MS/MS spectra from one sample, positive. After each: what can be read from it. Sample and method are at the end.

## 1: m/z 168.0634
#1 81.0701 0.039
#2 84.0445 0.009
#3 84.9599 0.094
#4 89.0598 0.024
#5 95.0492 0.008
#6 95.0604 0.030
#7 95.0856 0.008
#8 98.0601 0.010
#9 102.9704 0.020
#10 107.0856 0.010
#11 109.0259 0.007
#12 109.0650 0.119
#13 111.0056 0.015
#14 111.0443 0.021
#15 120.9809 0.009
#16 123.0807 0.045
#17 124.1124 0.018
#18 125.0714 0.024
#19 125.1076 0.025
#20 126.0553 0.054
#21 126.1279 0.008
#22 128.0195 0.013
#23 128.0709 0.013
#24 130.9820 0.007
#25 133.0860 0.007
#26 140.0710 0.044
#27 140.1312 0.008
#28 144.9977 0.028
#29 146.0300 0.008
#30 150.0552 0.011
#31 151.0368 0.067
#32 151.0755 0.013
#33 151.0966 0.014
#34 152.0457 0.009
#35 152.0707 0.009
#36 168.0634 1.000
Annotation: The ion is C6H11NNaO3+. This ion alone may not settle the call. tR 0.4 min.

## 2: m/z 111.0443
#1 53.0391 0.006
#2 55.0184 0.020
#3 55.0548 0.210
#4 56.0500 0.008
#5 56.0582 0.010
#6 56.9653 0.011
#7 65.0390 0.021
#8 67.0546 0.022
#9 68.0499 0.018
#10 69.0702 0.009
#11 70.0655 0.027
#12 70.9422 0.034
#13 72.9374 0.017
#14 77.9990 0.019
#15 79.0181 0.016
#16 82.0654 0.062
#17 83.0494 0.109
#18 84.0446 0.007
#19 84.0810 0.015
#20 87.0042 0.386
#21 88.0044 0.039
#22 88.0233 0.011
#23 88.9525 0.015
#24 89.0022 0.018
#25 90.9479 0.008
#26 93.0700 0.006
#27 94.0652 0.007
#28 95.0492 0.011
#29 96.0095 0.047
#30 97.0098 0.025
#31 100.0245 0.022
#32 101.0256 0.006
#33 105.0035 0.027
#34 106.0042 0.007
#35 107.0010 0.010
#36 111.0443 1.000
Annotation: Likely formula C6H6O2 ([M+H]+, ion C6H7O2+). tR 0.4 min.

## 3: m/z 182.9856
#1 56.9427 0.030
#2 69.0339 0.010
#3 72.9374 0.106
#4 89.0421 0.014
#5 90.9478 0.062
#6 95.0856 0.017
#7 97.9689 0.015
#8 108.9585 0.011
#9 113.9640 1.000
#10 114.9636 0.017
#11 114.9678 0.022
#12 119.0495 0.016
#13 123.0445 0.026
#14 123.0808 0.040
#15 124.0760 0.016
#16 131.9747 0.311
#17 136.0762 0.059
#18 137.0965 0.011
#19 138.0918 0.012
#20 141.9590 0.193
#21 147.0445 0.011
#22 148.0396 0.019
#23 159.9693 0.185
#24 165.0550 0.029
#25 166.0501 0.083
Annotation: Likely inorganic or metal-containing ion. tR 0.4 min.

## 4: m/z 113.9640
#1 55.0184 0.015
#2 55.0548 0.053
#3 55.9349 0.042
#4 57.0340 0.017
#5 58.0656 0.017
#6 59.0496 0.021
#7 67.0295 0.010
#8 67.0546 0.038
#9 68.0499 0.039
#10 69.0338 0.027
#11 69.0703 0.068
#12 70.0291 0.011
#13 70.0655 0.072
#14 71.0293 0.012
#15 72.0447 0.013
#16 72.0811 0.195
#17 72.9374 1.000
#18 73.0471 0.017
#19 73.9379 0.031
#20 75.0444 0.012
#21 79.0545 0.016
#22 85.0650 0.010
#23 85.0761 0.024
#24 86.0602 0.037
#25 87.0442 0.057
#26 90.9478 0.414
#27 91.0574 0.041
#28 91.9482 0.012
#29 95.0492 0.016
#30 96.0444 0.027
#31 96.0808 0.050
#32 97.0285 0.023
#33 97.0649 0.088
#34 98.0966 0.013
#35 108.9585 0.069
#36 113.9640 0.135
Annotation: Probably not a sample metabolite as such: iron adduct ion, FeC2H4NO+. tR 0.5 min.

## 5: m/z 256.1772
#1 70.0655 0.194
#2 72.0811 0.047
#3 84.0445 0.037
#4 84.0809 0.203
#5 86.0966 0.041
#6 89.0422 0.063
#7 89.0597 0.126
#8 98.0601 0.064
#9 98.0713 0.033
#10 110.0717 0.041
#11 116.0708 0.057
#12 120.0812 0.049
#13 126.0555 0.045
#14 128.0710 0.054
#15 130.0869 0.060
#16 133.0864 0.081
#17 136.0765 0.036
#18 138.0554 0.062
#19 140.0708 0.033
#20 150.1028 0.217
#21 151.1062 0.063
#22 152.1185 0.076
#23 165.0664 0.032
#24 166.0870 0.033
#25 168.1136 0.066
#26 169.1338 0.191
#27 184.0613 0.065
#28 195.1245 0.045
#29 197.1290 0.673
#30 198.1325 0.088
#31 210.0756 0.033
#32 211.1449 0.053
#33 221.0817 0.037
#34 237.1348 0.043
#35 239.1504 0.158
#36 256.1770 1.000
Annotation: Tentative composition C11H22N5O2+. tR 0.5 min.
Assigned peaks: 70.0655 C4H8N+ | 72.0811 C4H10N+ | 84.0445 C4H6NO+ | 84.0809 C5H10N+ | 86.0966 C5H12N+ | 98.0601 C5H8NO+ | 98.0713 C4H8N3+ | 110.0717 C5H8N3+ | 116.0708 C5H10NO2+ | 120.0812 C8H10N+ | 126.0555 C6H8NO2+ | 128.0710 C6H10NO2+ | 130.0869 C6H12NO2+ | 136.0765 C8H10NO+ | 138.0554 C7H8NO2+ | 140.0708 C7H10NO2+ | 150.1028 C8H12N3+ | 152.1185 C8H14N3+ | 166.0870 C9H12NO2+ loss of C2H10N4 | 168.1136 C8H14N3O+ loss of C3H8N2O | 169.1338 C9H17N2O+ loss of C2H5N3O | 195.1245 C9H15N4O+ loss of C2H7NO | 197.1290 C10H17N2O2+ loss of CH5N3 | 239.1504 C11H19N4O2+ loss of NH3 | 256.1770 C11H22N5O2+ precursor

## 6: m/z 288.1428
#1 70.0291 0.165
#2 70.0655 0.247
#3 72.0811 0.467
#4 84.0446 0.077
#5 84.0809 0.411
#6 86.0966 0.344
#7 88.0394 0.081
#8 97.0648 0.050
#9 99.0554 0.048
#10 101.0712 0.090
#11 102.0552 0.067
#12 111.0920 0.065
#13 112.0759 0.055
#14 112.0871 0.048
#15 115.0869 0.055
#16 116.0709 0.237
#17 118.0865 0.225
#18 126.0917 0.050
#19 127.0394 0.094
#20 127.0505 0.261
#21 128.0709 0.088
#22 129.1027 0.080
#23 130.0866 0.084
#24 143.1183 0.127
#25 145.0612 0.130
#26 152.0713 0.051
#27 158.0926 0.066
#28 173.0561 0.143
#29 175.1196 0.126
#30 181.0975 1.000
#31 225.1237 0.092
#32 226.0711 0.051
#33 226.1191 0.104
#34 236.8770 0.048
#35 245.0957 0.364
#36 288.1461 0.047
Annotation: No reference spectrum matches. Formula: undetermined. By mass alone: 158.0926 C6H12N3O2+, 143.1183 C7H15N2O+, 130.0866 C6H12NO2+, 129.1027 C6H13N2O+, 128.0709 C6H10NO2+, 127.0505 C5H7N2O2+, 127.0394 C6H7O3+, 118.0865 C5H12NO2+, 116.0709 C5H10NO2+, 115.0869 C5H11N2O+, 112.0759 C6H10NO+, 111.0920 C6H11N2+, 102.0552 C4H8NO2+, 101.0712 C4H9N2O+, 97.0648 C6H9O+, 88.0394 C3H6NO2+, 86.0966 C5H12N+, 84.0809 C5H10N+, 84.0446 C4H6NO+, 72.0811 C4H10N+, 70.0655 C4H8N+, 70.0291 C3H4NO+. Commonly read as 86.0966 (leucine or isoleucine immonium), 84.0809 (lysine or pipecolate immonium), 70.0655 (proline immonium), though other structures fit. tR 0.5 min.

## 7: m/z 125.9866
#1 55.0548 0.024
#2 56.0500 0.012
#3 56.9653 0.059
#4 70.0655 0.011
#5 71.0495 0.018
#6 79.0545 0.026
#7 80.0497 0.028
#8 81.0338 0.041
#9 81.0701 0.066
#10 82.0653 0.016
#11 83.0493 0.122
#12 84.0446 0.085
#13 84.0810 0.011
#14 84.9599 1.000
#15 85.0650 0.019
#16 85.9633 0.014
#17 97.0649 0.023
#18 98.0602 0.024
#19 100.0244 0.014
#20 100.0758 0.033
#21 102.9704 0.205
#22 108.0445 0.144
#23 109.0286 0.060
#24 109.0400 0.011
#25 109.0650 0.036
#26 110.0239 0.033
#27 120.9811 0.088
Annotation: Probably not a sample metabolite as such: calcium adduct ion, CaC3H4NO2+. tR 0.5 min.

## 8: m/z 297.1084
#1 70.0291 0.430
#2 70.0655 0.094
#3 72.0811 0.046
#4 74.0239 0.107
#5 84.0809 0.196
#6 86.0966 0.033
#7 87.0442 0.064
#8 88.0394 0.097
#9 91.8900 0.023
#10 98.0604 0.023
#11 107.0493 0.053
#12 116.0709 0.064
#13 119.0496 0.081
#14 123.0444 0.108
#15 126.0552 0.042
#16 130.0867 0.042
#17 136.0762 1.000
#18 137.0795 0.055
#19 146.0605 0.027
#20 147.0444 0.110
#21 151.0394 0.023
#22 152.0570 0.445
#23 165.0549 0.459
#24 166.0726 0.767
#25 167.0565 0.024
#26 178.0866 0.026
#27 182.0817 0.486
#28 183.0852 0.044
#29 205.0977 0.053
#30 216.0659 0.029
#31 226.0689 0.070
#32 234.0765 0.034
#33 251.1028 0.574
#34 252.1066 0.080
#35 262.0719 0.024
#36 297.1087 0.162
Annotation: Tentatively NC(CC(=O)NC(Cc1ccc(O)cc1)C(=O)O)C(=O)O (C13H16N2O6, [M+H]+). tR 0.5 min.
Chance of each structure for C13H16N2O6 [M+H]+: 60% NC(CC(=O)NC(Cc1ccc(O)cc1)C(=O)O)C(=O)O | 9% Aspartyltyrosine, NC(CC(=O)O)C(=O)NC(Cc1ccc(O)cc1)C(=O)O | 31% other
Assigned peaks: 70.0291 C3H4NO+ | 70.0655 C4H8N+ | 72.0811 C4H10N+ | 74.0239 C2H4NO2+ | 84.0809 C5H10N+ | 87.0442 C4H7O2+ | 88.0394 C3H6NO2+ | 107.0493 C7H7O+ | 116.0709 C5H10NO2+ | 119.0496 C8H7O+ | 123.0444 C7H7O2+ | 126.0552 C6H8NO2+ | 130.0867 C6H12NO2+ | 136.0762 C8H10NO+ | 147.0444 C9H7O2+ | 165.0549 C9H9O3+ | 182.0817 C9H12NO3+ | 205.0977 C11H13N2O2+ loss of C2H4O4 | 251.1028 C12H15N2O4+ loss of CH2O2 | 297.1087 C13H17N2O6+ precursor

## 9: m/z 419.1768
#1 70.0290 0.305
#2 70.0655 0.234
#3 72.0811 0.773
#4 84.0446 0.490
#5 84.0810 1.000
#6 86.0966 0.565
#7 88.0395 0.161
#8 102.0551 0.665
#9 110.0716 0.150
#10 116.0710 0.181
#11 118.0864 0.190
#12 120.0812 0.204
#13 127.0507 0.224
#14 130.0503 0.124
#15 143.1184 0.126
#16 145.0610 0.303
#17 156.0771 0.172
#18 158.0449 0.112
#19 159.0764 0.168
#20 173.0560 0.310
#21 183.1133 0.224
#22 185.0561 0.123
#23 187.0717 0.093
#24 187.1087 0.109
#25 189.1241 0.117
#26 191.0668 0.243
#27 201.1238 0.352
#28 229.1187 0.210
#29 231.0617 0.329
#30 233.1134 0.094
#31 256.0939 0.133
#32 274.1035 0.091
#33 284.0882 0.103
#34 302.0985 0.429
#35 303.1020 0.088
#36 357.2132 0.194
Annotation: Likely formula C16H26N4O9 ([M+H]+, ion C16H27N4O9+). tR 0.5 min.
Assigned peaks: 70.0290 C3H4NO+ | 70.0655 C4H8N+ | 72.0811 C4H10N+ | 84.0446 C4H6NO+ | 84.0810 C5H10N+ | 86.0966 C5H12N+ | 88.0395 C3H6NO2+ | 102.0551 C4H8NO2+ | 110.0716 C5H8N3+ | 116.0710 C5H10NO2+ | 118.0864 C5H12NO2+ | 120.0812 C8H10N+ | 127.0507 C5H7N2O2+ | 130.0503 C5H8NO3+ | 143.1184 C7H15N2O+ | 145.0610 C5H9N2O3+ | 156.0771 C6H10N3O2+ | 158.0449 C6H8NO4+ | 159.0764 C6H11N2O3+ | 173.0560 C6H9N2O4+ | 183.1133 C9H15N2O2+ | 185.0561 C7H9N2O4+ | 187.0717 C7H11N2O4+ | 187.1087 C8H15N2O3+ | 189.1241 C8H17N2O3+ | 191.0668 C6H11N2O5+ | 201.1238 C9H17N2O3+ | 229.1187 C10H17N2O4+ | 231.0617 C8H11N2O6+ | 233.1134 C9H17N2O5+ | 256.0939 C10H14N3O5+ | 274.1035 C10H16N3O6+ | 284.0882 C11H14N3O6+ | 302.0985 C11H16N3O7+

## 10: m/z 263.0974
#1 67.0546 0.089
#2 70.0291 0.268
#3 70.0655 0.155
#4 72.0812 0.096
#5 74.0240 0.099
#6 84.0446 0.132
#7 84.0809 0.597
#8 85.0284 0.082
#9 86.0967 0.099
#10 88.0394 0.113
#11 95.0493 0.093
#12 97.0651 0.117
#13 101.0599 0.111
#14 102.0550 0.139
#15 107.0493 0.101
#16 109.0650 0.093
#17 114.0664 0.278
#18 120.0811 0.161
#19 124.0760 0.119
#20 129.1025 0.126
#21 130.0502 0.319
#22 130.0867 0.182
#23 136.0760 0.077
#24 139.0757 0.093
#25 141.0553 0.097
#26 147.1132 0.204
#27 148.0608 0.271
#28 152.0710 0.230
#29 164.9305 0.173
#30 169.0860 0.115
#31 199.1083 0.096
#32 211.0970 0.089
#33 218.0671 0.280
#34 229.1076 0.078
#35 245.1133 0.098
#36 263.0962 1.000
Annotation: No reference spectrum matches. Formula: undetermined. By mass alone: 148.0608 C5H10NO4+, 141.0553 C7H9O3+, 136.0760 C8H10NO+, 130.0502 C5H8NO3+, 124.0760 C7H10NO+, 120.0811 C8H10N+, 114.0664 C4H8N3O+, 102.0550 C4H8NO2+, 88.0394 C3H6NO2+, 84.0809 C5H10N+, 84.0446 C4H6NO+, 74.0240 C2H4NO2+, 70.0655 C4H8N+, 70.0291 C3H4NO+. Commonly read as 120.0811 (phenylalanine immonium), 84.0809 (lysine or pipecolate immonium), 84.0446 (glutamate or glutamine fragment), though other structures fit. tR 0.5 min.

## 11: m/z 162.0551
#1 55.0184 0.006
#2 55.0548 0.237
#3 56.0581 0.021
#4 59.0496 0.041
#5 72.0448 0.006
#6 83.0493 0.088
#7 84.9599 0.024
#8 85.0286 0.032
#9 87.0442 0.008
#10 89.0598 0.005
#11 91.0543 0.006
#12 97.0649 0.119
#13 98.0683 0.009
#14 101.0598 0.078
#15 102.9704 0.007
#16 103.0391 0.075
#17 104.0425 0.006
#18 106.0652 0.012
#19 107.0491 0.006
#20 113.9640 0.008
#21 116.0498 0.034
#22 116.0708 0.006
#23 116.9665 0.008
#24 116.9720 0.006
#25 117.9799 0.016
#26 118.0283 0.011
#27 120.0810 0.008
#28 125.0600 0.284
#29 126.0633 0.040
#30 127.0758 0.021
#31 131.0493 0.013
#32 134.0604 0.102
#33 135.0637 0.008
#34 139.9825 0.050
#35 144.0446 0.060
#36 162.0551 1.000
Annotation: The ion is C9H8NO2+. This scan alone may not settle the call. tR 0.5 min.

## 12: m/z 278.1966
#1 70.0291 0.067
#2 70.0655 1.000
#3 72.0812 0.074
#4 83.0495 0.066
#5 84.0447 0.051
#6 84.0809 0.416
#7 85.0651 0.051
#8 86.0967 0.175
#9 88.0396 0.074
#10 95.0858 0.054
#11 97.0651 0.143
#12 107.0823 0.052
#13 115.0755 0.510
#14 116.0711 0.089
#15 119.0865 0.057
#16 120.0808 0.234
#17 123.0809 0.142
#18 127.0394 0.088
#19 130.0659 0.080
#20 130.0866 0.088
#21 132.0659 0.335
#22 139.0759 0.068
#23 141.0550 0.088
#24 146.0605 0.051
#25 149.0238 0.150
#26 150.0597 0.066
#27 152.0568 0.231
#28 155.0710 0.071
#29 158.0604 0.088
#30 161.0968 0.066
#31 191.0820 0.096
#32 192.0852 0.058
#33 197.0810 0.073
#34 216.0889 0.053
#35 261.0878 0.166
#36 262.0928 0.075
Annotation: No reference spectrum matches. Tentative formulas, best first: C13H28NO5+ (79% of fragment height). Under C13H28NO5+: assigned ions: 161.0968 C11H13O+, 141.0550 C7H9O3+, 139.0759 C8H11O2+, 127.0394 C6H7O3+, 119.0865 C9H11+, 115.0755 C6H11O2+, 97.0651 C6H9O+, 95.0858 C7H11+, 85.0651 C5H9O+, 83.0495 C5H7O+. tR 0.5 min.

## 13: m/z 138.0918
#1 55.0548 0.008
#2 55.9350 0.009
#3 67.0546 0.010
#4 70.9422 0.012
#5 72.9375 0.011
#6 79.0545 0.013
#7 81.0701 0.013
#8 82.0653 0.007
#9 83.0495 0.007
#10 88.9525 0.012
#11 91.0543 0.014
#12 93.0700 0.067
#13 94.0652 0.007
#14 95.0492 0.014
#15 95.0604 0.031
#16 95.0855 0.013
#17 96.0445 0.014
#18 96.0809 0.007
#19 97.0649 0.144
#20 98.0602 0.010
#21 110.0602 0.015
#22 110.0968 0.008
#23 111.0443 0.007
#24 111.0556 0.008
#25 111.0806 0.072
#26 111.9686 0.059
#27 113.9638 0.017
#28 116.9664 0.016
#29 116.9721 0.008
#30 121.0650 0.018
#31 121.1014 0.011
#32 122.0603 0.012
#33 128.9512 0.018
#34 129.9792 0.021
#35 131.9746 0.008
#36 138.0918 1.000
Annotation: The ion is C8H12NO+. This scan alone may not settle the call. tR 0.5 min.
Assigned peaks: 55.0548 C4H7+ loss of C4H5NO | 67.0546 C5H7+ loss of C3H5NO | 79.0545 C6H7+ loss of C2H5NO | 81.0701 C6H9+ loss of C2H3NO | 82.0653 C5H8N+ loss of C3H4O | 83.0495 C5H7O+ loss of C3H5N | 91.0543 C7H7+ loss of CH5NO | 93.0700 C7H9+ loss of CH3NO | 94.0652 C6H8N+ loss of C2H4O | 95.0492 C6H7O+ loss of C2H5N | 95.0855 C7H11+ loss of HNCO | 96.0445 C5H6NO+ loss of C3H6 | 96.0809 C6H10N+ loss of C2H2O | 97.0649 C6H9O+ loss of C2H3N | 98.0602 C5H8NO+ loss of C3H4 | 110.0602 C6H8NO+ loss of C2H4 | 110.0968 C7H12N+ loss of CO | 111.0806 C7H11O+ loss of HCN | 121.0650 C8H9O+ loss of NH3 | 122.0603 C7H8NO+ loss of CH4 | 138.0918 C8H12NO+ precursor

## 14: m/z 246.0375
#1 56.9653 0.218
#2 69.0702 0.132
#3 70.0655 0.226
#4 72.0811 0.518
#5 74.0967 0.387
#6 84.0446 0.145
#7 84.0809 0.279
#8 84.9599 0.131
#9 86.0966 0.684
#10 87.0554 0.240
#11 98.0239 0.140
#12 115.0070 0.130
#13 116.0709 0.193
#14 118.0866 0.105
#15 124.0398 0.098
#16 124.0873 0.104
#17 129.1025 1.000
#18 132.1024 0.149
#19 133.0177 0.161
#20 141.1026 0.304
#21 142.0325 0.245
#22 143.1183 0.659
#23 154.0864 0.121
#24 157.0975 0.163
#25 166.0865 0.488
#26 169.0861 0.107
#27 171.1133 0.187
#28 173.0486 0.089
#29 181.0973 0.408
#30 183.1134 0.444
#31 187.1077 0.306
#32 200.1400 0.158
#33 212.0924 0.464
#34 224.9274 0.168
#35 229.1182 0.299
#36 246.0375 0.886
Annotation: The ion is C10H9NNaO5+. This ion alone may not settle the call. Much of the strong signal is not assigned to this ion. tR 0.5 min.

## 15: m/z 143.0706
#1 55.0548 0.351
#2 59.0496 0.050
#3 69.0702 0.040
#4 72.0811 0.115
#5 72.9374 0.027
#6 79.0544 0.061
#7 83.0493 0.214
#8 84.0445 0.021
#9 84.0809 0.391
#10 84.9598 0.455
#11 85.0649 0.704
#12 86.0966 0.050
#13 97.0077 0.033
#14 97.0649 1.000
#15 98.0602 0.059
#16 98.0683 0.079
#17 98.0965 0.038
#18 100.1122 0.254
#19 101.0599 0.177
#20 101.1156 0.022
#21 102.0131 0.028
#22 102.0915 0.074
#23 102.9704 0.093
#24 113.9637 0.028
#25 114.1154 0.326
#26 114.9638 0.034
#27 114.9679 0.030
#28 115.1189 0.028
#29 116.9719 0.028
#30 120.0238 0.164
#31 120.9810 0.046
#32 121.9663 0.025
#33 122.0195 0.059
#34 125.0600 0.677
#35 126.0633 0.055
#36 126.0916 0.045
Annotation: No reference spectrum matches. Formula: undetermined. Losses from the precursor: H2O to 125.0600, C2H2O to 101.0599, CH2O2 to 97.0649, C2H4O2 to 83.0493. By mass alone: 125.0600 C7H9O2+, 101.0599 C5H9O2+, 98.0602 C5H8NO+, 97.0649 C6H9O+, 85.0649 C5H9O+, 83.0493 C5H7O+, 79.0544 C6H7+, 59.0496 C3H7O+, 55.0548 C4H7+. tR 0.5 min.

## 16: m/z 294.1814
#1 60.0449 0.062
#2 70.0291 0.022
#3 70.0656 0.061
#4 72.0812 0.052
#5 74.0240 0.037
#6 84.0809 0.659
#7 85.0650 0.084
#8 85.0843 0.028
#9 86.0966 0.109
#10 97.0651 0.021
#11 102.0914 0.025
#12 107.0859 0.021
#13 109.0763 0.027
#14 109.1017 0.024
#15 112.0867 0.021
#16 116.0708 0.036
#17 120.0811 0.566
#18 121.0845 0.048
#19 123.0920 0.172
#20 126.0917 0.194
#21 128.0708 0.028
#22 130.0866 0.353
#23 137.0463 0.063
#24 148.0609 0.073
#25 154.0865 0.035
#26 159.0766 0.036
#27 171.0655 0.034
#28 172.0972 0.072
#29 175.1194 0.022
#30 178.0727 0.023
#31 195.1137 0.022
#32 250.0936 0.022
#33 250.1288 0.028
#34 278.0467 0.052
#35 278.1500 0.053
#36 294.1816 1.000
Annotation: Tentative composition C15H24N3O3+. Likely class: Carboxylic acids and derivatives. tR 0.5 min.
Chance of each structure for C15H23N3O3 [M+H]+: 41% phenylalanyllysine, NCCCCC(NC(=O)C(N)Cc1ccccc1)C(=O)O | 59% other
Assigned peaks: 60.0449 C2H6NO+ | 70.0656 C4H8N+ | 72.0812 C4H10N+ | 74.0240 C2H4NO2+ | 84.0809 C5H10N+ | 85.0650 C5H9O+ | 86.0966 C5H12N+ | 109.0763 C6H9N2+ | 116.0708 C5H10NO2+ | 120.0811 C8H10N+ | 126.0917 C7H12NO+ | 128.0708 C6H10NO2+ | 130.0866 C6H12NO2+ | 154.0865 C8H12NO2+ | 159.0766 C6H11N2O3+ | 172.0972 C8H14NO3+ | 278.1500 C14H20N3O3+ loss of CH4 | 294.1816 C15H24N3O3+ precursor

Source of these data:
Organism or sample type: Mus musculus
Instrument: Q Exactive
Material: feces
Project: Mono-Colonized GF Reporter Mice
MassIVE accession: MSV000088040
